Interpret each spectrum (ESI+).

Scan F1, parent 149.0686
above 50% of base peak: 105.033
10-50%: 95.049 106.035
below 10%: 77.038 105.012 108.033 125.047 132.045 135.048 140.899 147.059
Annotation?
Fragments with one fitting formula: 95.049 C6H7O+, 77.038 C6H5+. Elutes at 43 s.

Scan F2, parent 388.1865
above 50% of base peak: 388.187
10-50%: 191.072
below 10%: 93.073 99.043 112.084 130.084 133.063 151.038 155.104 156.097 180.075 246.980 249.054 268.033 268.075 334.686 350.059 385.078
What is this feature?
Ion formula probably C20H26N3O5+. Elutes at 182 s.

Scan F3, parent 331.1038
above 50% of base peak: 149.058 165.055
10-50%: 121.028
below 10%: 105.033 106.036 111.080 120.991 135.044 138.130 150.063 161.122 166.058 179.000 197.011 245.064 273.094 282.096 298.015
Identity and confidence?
Ranked ion formulas (unconfirmed): C15H15N4O5+, score 0.46. Elutes at 269 s.

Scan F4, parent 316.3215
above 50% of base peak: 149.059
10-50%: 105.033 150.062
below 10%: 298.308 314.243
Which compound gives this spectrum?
Ion formula C19H42NO2+; adduct and structure open. Elutes at 344 s.

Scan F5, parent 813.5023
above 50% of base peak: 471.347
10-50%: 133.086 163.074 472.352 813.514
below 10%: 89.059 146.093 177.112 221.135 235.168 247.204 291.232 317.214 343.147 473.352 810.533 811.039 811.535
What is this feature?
Fragments with one fitting formula: 133.086 C6H13O3+, 89.059 C4H9O2+. Elutes at 364 s.

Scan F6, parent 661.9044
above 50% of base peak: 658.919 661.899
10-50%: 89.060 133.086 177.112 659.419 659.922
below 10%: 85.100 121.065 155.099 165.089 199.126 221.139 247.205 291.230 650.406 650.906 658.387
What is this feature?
Fragments with one fitting formula: 133.086 C6H13O3+, 121.065 C8H9O+, 89.060 C4H9O2+, 85.100 C6H13+. Possible markers: 133.086 (polyethylene glycol unit), 89.060 (polyethylene glycol unit). Elutes at 370 s.

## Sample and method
Organism: Homo sapiens
MS platform: maXis
Preparation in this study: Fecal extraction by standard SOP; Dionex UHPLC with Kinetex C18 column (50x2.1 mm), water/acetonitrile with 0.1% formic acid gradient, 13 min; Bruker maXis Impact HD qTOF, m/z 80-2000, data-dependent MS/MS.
Material: feces
Study: Danone fermentation study
Keywords: fecal, fermentation, fermented foods
Accession: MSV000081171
